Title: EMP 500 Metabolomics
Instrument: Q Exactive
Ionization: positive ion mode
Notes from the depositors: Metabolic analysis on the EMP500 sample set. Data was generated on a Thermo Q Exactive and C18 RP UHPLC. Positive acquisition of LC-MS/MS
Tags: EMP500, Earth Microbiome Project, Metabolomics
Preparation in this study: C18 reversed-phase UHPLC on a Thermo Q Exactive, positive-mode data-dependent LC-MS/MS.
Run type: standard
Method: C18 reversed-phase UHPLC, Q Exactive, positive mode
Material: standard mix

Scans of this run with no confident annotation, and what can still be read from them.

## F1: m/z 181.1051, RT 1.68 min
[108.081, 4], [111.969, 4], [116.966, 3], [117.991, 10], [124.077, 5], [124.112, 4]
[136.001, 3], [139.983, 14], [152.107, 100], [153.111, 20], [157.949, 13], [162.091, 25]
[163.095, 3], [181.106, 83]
[M+H]+ of C10H13NO2, probably fusaric acid, CCCCc1ccc(C(=O)O)nc1. What was isolated is the M+1 isotope of that ion.

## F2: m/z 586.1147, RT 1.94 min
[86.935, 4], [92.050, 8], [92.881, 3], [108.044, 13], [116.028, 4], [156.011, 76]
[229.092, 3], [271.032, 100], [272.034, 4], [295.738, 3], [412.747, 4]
By mass alone: 108.044 C6H6NO+, 92.050 C6H6N+.

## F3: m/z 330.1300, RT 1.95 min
[59.061, 12], [60.081, 14] <C3H10N+>, [198.091, 27] <C13H12NO+>, [240.102, 100] <C15H14NO2+>, [241.105, 7], [284.092, 5]
[286.143, 91], [287.146, 6], [330.133, 15] <C16H21NNaO5+ precursor>
Tentative composition C16H21NNaO5+. Another ion of the same compound would help confirm this.

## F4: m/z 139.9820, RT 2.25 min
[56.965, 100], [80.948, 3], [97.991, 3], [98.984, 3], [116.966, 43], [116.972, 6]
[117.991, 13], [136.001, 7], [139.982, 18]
Reads as inorganic or metal-containing ion.

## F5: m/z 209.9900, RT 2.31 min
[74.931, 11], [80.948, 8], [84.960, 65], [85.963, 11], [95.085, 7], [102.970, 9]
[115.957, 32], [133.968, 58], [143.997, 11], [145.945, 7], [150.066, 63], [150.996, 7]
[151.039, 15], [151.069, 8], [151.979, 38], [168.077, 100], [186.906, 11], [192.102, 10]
Unknown.

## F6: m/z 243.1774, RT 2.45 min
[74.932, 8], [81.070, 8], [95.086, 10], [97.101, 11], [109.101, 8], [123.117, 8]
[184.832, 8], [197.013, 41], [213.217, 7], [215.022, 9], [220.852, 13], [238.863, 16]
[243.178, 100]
By mass alone: 123.117 C9H15+, 109.101 C8H13+, 97.101 C7H13+, 95.086 C7H11+, 81.070 C6H9+.

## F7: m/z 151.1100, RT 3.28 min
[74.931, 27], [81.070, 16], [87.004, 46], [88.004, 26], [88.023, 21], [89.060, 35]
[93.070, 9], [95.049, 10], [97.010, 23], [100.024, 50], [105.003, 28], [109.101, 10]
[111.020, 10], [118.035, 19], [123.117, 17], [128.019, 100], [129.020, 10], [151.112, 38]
By mass alone: 123.117 C9H15+, 109.101 C8H13+, 95.049 C6H7O+, 93.070 C7H9+, 81.070 C6H9+.

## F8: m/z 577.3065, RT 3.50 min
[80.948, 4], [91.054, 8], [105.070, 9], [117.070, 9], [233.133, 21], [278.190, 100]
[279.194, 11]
By mass alone: 117.070 C9H9+, 105.070 C8H9+, 91.054 C7H7+. Formula candidates: C25H45N4O11+ (score 0.12, explains 80%).

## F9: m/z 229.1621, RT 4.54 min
[57.070, 6] <C4H9+>, [60.045, 3], [69.070, 4] <C5H9+>, [77.006, 5] <C2H5OS+>, [83.086, 7] <C6H11+>, [91.021, 3] <C3H7OS+>
[95.086, 7] <C7H11+>, [97.101, 4] <C7H13+>, [99.008, 13], [107.086, 3] <C8H11+>, [109.101, 13] <C8H13+>, [123.117, 5] <C9H15+>
[148.087, 12], [151.040, 3], [189.114, 12], [189.131, 5] <C10H21OS+>, [211.127, 4], [229.162, 100] <C13H25OS+ precursor>
Tentative composition C13H25OS+. The call may need more than this one scan.

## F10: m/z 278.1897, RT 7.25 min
[54.006, 3], [80.948, 76], [82.945, 5], [84.081, 4] <C5H10N+>, [90.977, 12], [91.054, 35] <C7H7+>
[105.070, 25] <C8H9+>, [117.070, 31] <C9H9+>, [155.086, 12] <C12H11+>, [155.934, 5], [191.087, 13], [196.865, 3]
[205.101, 4] <C16H13+>, [218.109, 3], [233.133, 33] <C18H17+>, [235.828, 4], [278.190, 100] <C20H24N+ precursor>
Composition C20H24N+; not identified further. Likely class: Dibenzocycloheptenes.

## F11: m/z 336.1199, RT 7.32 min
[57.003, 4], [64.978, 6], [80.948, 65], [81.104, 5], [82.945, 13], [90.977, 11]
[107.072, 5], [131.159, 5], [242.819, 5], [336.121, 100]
Composition C18H19NNaO4+; not identified further. Another ion of the same compound would help confirm this.

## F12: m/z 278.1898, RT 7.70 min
[64.978, 4], [80.948, 58], [81.946, 3], [82.945, 6], [84.081, 5] <C5H10N+>, [90.977, 5]
[91.054, 37] <C7H7+>, [105.070, 35] <C8H9+>, [117.070, 24] <C9H9+>, [155.085, 6] <C12H11+>, [162.998, 3], [178.079, 3]
[179.084, 3], [191.086, 16] <C15H11+>, [205.101, 4] <C16H13+>, [218.108, 5], [233.133, 34] <C18H17+>, [278.190, 100] <C20H24N+ precursor>
Composition C20H24N+; not identified further.

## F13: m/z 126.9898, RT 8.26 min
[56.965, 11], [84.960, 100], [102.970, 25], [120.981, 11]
Reads as inorganic or metal-containing ion.

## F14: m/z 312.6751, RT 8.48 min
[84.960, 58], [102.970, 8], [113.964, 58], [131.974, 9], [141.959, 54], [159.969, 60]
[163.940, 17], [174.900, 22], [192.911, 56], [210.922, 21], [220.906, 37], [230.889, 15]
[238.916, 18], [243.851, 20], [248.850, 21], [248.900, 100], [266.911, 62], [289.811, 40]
Reads as inorganic or metal-containing ion.

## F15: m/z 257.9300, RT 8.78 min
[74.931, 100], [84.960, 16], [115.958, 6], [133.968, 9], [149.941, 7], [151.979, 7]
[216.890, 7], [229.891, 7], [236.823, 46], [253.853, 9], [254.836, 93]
Reads as inorganic or metal-containing ion.
